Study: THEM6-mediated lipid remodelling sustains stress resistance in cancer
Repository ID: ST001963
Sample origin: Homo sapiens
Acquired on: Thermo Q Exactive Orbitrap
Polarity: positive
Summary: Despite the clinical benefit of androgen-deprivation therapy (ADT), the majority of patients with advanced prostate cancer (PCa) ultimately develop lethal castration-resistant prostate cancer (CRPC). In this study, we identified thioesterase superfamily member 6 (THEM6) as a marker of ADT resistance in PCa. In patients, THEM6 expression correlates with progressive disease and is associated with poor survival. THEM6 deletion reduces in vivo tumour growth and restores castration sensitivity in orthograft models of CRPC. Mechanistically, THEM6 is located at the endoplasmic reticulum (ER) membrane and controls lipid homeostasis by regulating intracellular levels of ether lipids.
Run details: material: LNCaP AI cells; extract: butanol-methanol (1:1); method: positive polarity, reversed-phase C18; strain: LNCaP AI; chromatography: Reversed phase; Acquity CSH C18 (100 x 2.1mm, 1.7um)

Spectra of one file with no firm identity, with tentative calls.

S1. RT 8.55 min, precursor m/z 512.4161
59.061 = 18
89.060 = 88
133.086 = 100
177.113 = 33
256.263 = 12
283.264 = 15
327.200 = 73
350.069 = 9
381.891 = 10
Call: Ion formula probably C26H58NO8+. This spectrum alone may not be enough to confirm it.
Peak assignments: 256.263 C16H34NO+; 133.086 C6H13O3+; 89.060 C4H9O2+
Candidates for C26H54O8 [M+NH4]+, with the chance of each: Dodecylheptaglycol, CCCCCCCCCCCCOCCOCCOCCOCCOCCOCCOCCO: 0.32; something else: 0.68

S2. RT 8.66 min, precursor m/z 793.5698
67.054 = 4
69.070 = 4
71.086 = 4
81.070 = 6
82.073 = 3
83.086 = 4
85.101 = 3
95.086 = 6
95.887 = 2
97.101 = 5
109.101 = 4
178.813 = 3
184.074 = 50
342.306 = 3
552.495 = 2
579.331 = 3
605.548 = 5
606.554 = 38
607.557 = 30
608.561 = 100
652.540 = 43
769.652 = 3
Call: Low-mass fragments fit 97.101 C7H13+, 95.086 C7H11+, 81.070 C6H9+.

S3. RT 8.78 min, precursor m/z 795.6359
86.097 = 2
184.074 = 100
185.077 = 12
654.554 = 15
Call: Ion formula probably C44H89N2NaO6P+. This spectrum alone may not be enough to confirm it.

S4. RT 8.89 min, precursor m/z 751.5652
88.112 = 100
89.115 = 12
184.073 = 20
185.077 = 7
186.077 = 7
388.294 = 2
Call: Ion formula probably C44H80O7P+. This ion alone may not settle the call. Some main peaks are unassigned, so the spectrum may be mixed.

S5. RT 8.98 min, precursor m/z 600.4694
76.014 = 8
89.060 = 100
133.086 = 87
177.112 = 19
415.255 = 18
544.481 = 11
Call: Likely Polidocanol, CCCCCCCCCCCCOCCOCCOCCOCCOCCOCCOCCOCCOCCO or a close isomer (C30H62O10, [M+NH4]+). Likely class: Organooxygen compounds.
Peak assignments: 415.255 C18H39O10+ (loss of C12H27N); 177.112 C8H17O4+; 133.086 C6H13O3+; 89.060 C4H9O2+
Candidates for C30H62O10 [M+NH4]+, with the chance of each: Polidocanol, CCCCCCCCCCCCOCCOCCOCCOCCOCCOCCOCCOCCOCCO: 0.71; something else: 0.29

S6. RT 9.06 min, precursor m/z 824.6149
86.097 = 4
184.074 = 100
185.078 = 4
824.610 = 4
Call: Ion formula probably C47H87NO8P+.
Peak assignments: 824.610 C47H87NO8P+ (precursor); 184.074 C5H15NO4P+

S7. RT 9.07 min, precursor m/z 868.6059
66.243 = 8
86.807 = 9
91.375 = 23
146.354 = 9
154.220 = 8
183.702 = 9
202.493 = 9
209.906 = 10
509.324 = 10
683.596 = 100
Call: Ion formula probably C48H87NO10P+. Likely class: Glycerophospholipids.
Peak assignments: 683.596 C45H79O4+ (loss of C3H8NO6P); 509.324 C25H50O8P+

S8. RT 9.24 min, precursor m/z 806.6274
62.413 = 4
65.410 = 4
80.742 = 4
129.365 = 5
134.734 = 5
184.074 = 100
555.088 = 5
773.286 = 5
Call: Probably PS O-38:0, C44H88NO9P, as [M+H]+.
Peak assignments: 184.074 C5H15NO4P+
